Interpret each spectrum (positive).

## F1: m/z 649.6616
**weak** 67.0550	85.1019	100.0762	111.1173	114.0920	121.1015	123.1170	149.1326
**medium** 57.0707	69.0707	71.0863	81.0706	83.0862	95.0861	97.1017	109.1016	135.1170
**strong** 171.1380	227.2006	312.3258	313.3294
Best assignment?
Tentative formulas, best first: C42H85N2O2+ (79% of fragment height). Fragments with one fitting formula: 135.1170 C10H15+, 109.1016 C8H13+, 97.1017 C7H13+, 95.0861 C7H11+, 83.0862 C6H11+, 81.0706 C6H9+, 71.0863 C5H11+, 69.0707 C5H9+, 57.0707 C4H9+. Observed at 19.1 min.

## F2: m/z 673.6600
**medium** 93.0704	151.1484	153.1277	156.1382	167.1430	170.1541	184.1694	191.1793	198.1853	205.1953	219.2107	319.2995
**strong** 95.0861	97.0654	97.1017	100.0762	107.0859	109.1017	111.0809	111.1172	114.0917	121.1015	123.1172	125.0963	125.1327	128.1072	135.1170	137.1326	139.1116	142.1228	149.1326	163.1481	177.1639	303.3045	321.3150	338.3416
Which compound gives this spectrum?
Tentative formulas, best first: C44H85N2O2+ (100% of fragment height). Fragments with one fitting formula: 163.1481 C12H19+, 153.1277 C10H17O+, 151.1484 C11H19+, 149.1326 C11H17+, 137.1326 C10H17+, 135.1170 C10H15+, 128.1072 C7H14NO+, 125.1327 C9H17+, 125.0963 C8H13O+, 123.1172 C9H15+, 121.1015 C9H13+, 114.0917 C6H12NO+, 111.1172 C8H15+, 111.0809 C7H11O+, 109.1017 C8H13+, 107.0859 C8H11+, 100.0762 C5H10NO+, 97.1017 C7H13+, 97.0654 C6H9O+, 95.0861 C7H11+, 93.0704 C7H9+. Observed at 19.0 min.

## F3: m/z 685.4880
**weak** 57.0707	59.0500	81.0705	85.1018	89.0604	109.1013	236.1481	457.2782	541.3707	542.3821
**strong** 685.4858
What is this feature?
Tentative composition C36H70NaO10+. Observed at 19.6 min.
Assigned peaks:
  685.4858 = C36H70NaO10+ (precursor)
  541.3707 = C28H54NaO8+
  457.2782 = C22H42NaO8+
  109.1013 = C8H13+
  85.1018 = C6H13+
  81.0705 = C6H9+
  59.0500 = C3H7O+
  57.0707 = C4H9+
Chance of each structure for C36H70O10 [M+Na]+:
  CCCCCCCCCCCCCC(=O)OCCOCCOCCOCCOCCOCCOCCOC(=O)CCCCCCC (in silico) (15%)
  something else (85%)

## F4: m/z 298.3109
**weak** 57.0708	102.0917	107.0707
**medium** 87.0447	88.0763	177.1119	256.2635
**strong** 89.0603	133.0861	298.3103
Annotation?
Tentative composition C19H40NO+. Some main peaks are unassigned, so the spectrum may be mixed. Observed at 19.6 min.

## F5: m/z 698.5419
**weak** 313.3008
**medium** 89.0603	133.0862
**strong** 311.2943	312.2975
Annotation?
Likely CCCCCCCCCCCCCCCCCC(=O)OCCOCCOCCOCCOCCOCCOCCOCCOCCO or a close isomer (C36H72O11, [M+NH4]+). Class: Fatty Acyls. Observed at 19.8 min.
Assigned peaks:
  311.2943 = C20H39O2+
  133.0862 = C6H13O3+
  89.0603 = C4H9O2+
Chance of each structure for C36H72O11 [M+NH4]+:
  CCCCCCCCCCCCCCCCCC(=O)OCCOCCOCCOCCOCCOCCOCCOCCOCCO (74%)
  something else (26%)

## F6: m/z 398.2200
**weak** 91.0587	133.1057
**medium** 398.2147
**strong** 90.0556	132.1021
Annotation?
Tentative formulas, best first: C17H36NO7S+ (93% of fragment height). Fragments with one fitting formula: 132.1021 C6H14NO2+, 90.0556 C3H8NO2+. Observed at 19.5 min.

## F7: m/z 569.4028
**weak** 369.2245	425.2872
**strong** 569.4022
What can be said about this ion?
[M+Na]+ of C30H58O8; a weak lead is CCCCCCCCCCCC(=O)OCCOCCOCCOCCOCCOC(=O)CCCCCCC or something close to it. Another ion of the same compound would help confirm this. Observed at 19.7 min.
Assigned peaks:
  569.4022 = C30H58NaO8+ (precursor)
  425.2872 = C22H42NaO6+
  369.2245 = C18H34NaO6+

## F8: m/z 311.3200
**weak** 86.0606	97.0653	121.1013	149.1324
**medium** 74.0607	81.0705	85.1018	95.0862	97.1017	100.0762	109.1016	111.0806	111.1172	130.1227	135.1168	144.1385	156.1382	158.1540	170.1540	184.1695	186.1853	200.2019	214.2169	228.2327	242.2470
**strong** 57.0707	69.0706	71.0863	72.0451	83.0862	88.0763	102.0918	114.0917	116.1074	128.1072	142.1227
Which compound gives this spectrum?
Fragments with one fitting formula: 111.1172 C8H15+, 111.0806 C7H11O+, 109.1016 C8H13+, 102.0918 C5H12NO+, 100.0762 C5H10NO+, 97.1017 C7H13+, 95.0862 C7H11+, 88.0763 C4H10NO+, 85.1018 C6H13+, 83.0862 C6H11+, 81.0705 C6H9+, 74.0607 C3H8NO+, 72.0451 C3H6NO+, 71.0863 C5H11+, 69.0706 C5H9+, 57.0707 C4H9+. Observed at 19.1 min.

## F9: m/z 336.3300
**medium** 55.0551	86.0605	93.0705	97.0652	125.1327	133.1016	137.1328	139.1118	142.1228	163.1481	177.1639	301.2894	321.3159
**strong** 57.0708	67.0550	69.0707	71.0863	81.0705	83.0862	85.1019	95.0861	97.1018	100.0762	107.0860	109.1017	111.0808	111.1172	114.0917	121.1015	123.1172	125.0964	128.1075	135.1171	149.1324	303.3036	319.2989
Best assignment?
Fragments with one fitting formula: 135.1171 C10H15+, 133.1016 C10H13+, 128.1075 C7H14NO+, 125.1327 C9H17+, 125.0964 C8H13O+, 123.1172 C9H15+, 121.1015 C9H13+, 114.0917 C6H12NO+, 111.1172 C8H15+, 111.0808 C7H11O+, 109.1017 C8H13+, 107.0860 C8H11+, 100.0762 C5H10NO+, 97.1018 C7H13+, 97.0652 C6H9O+, 95.0861 C7H11+, 93.0705 C7H9+, 86.0605 C4H8NO+, 85.1019 C6H13+, 83.0862 C6H11+, 81.0705 C6H9+, 71.0863 C5H11+, 69.0707 C5H9+, 67.0550 C5H7+, 57.0708 C4H9+, 55.0551 C4H7+. Observed at 19.6 min.

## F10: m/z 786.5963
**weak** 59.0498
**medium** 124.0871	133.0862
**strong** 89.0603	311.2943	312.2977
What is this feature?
[M+NH4]+ of C40H80O13; a weak lead is CCCCCCCCCCCCCCCCCC(=O)OCCOCCOCCOCCOCCOCCOCCOCCOCCOCCOCCO or something close to it. Class: Fatty Acyls. Observed at 19.5 min.
Assigned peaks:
  311.2943 = C20H39O2+
  133.0862 = C6H13O3+
  89.0603 = C4H9O2+
  59.0498 = C3H7O+
Chance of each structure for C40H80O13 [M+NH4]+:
  CCCCCCCCCCCCCCCCCC(=O)OCCOCCOCCOCCOCCOCCOCCOCCOCCOCCOCCO (67%)
  something else (33%)

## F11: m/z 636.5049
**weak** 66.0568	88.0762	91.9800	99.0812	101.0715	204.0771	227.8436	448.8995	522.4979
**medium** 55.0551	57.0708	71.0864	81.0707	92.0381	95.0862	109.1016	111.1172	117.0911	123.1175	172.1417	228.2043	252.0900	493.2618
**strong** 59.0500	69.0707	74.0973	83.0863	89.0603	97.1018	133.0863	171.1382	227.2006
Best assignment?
Tentative formulas, best first: C34H70NO9+ (83% of fragment height). Assuming C34H70NO9+: fragments: 227.2006 C14H27O2+, 171.1382 C10H19O2+, 123.1175 C9H15+, 117.0911 C6H13O2+, 111.1172 C8H15+, 109.1016 C8H13+, 99.0812 C6H11O+, 97.1018 C7H13+, 95.0862 C7H11+, 83.0863 C6H11+, 81.0707 C6H9+, 71.0864 C5H11+, 69.0707 C5H9+, 59.0500 C3H7O+, 57.0708 C4H9+, 55.0551 C4H7+. Observed at 19.3 min.

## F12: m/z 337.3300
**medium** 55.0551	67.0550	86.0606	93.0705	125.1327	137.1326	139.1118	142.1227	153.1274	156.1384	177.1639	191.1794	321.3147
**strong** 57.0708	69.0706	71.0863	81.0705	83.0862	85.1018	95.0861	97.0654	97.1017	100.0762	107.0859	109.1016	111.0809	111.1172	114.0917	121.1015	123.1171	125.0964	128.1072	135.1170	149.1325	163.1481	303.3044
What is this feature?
Fragments with one fitting formula: 137.1326 C10H17+, 135.1170 C10H15+, 128.1072 C7H14NO+, 125.1327 C9H17+, 125.0964 C8H13O+, 123.1171 C9H15+, 121.1015 C9H13+, 114.0917 C6H12NO+, 111.1172 C8H15+, 111.0809 C7H11O+, 109.1016 C8H13+, 107.0859 C8H11+, 100.0762 C5H10NO+, 97.1017 C7H13+, 97.0654 C6H9O+, 95.0861 C7H11+, 93.0705 C7H9+, 86.0606 C4H8NO+, 85.1018 C6H13+, 83.0862 C6H11+, 81.0705 C6H9+, 71.0863 C5H11+, 69.0706 C5H9+, 67.0550 C5H7+, 57.0708 C4H9+, 55.0551 C4H7+. Observed at 19.1 min.

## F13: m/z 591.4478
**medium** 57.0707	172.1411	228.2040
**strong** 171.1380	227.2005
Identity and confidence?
Likely CCCCCCCCCCCC(=O)OCCOCCOCCOCCOCCOCCOC(=O)CCCCCCC or a close isomer (C32H62O9, [M+H]+). Observed at 19.3 min.
Assigned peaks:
  227.2005 = C14H27O2+
  171.1380 = C10H19O2+
  57.0707 = C4H9+
Chance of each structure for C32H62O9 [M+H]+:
  CCCCCCCCCCCC(=O)OCCOCCOCCOCCOCCOCCOC(=O)CCCCCCC (73%)
  CCCCCCCCCCCC(=O)OCCOCCOCCOCCOCCOCCOC(=O)C(CC)CCCC (3%)
  something else (24%)

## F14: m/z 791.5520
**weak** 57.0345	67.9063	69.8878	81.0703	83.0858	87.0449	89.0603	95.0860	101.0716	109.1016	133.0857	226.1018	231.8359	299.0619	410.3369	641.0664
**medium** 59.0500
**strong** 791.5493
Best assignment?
[M+Na]+ of C40H80O13; a weak lead is CCCCCCCCCCCCCCCCCC(=O)OCCOCCOCCOCCOCCOCCOCCOCCOCCOCCOCCO or something close to it. Another ion of the same compound would help confirm this. Observed at 19.5 min.
Assigned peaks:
  791.5493 = C40H80NaO13+ (precursor)
  299.0619 = C9H15O11+
  133.0857 = C6H13O3+
  109.1016 = C8H13+
  95.0860 = C7H11+
  89.0603 = C4H9O2+
  87.0449 = C4H7O2+
  83.0858 = C6H11+
  81.0703 = C6H9+
  59.0500 = C3H7O+
  57.0345 = C3H5O+

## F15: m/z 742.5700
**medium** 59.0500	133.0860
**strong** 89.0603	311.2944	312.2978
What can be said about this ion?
[M+NH4]+ of C38H76O12; a weak lead is CCCCCCCCCCCCCCCCCC(=O)OCCOCCOCCOCCOCCOCCOCCOCCOCCOCCO or something close to it. Class: Fatty Acyls. Observed at 19.6 min.
Assigned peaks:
  311.2944 = C20H39O2+
  133.0860 = C6H13O3+
  89.0603 = C4H9O2+
  59.0500 = C3H7O+
Chance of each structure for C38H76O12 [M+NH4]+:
  CCCCCCCCCCCCCCCCCC(=O)OCCOCCOCCOCCOCCOCCOCCOCCOCCOCCO (68%)
  something else (32%)

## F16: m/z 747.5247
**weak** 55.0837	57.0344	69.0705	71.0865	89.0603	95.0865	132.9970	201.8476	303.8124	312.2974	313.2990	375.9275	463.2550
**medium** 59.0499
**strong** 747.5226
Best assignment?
[M+Na]+ of C38H76O12; a weak lead is CCCCCCCCCCCCCCCCCC(=O)OCCOCCOCCOCCOCCOCCOCCOCCOCCOCCO or something close to it. Another ion of the same compound would help confirm this. Observed at 19.6 min.
Assigned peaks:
  747.5226 = C38H76NaO12+ (precursor)
  463.2550 = C20H40NaO10+
  95.0865 = C7H11+
  89.0603 = C4H9O2+
  71.0865 = C5H11+
  69.0705 = C5H9+
  59.0499 = C3H7O+
  57.0344 = C3H5O+

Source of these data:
Organism: Theonella swinhoei
Mass spectrometer: Q Exactive
Material: whole sponge
Strain: yellow chemotype
Title: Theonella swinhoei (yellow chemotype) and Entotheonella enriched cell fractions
